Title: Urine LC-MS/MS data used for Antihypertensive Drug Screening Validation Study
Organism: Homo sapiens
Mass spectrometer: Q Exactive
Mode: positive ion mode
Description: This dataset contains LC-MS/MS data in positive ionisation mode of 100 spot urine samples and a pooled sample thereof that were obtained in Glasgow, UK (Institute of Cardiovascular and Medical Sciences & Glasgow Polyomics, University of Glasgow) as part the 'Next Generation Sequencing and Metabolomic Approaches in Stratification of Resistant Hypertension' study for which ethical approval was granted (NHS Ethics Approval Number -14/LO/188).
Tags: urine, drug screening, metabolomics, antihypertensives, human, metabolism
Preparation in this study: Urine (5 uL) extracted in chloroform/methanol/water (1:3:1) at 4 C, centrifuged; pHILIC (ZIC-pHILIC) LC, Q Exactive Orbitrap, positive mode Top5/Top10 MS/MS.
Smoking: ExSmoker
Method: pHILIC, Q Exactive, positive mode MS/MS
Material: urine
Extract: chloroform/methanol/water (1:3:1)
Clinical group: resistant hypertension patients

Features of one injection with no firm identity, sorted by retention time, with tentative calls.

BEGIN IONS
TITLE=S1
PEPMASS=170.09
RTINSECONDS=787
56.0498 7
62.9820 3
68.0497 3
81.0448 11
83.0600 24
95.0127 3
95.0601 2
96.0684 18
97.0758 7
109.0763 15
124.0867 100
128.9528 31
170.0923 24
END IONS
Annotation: Small ions: 56.0498 C3H6N+.

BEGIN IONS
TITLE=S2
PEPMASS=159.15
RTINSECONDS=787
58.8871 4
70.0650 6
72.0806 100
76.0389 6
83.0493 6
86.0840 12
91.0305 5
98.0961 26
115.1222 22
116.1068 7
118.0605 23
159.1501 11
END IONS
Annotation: Small ions: 116.1068 C6H14NO+, 98.0961 C6H12N+, 72.0806 C4H10N+, 70.0650 C4H8N+.

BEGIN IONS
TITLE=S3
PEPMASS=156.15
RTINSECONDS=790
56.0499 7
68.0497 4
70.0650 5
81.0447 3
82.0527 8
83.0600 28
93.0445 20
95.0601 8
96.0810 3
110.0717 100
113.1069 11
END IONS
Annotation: Small ions: 113.1069 C6H13N2+, 83.0600 C4H7N2+, 56.0499 C3H6N+.

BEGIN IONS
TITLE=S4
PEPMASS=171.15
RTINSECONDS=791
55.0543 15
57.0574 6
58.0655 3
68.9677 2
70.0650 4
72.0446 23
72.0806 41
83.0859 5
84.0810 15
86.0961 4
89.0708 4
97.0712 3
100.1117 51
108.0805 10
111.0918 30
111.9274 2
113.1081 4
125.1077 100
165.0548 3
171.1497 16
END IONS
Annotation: Small ions: 125.1077 C7H13N2+, 111.0918 C6H11N2+, 100.1117 C6H14N+, 84.0810 C5H10N+, 72.0806 C4H10N+, 72.0446 C3H6NO+, 55.0543 C4H7+.

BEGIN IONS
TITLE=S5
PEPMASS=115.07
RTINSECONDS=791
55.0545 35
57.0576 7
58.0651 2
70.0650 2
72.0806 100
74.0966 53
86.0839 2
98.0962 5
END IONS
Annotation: No annotation.

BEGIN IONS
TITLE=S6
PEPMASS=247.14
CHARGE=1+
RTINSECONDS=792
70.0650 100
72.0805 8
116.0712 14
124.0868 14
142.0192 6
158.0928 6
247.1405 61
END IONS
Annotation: Small ions: 158.0928 C6H12N3O2+, 124.0868 C6H10N3+, 72.0805 C4H10N+, 70.0650 C4H8N+.

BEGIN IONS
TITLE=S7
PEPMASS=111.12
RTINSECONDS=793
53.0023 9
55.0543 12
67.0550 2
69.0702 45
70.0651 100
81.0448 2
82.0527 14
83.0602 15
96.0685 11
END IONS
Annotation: Not annotated.

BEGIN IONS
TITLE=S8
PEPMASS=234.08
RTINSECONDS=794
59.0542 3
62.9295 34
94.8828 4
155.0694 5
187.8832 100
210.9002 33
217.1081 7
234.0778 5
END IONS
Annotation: Reads as inorganic or metal-containing ion.
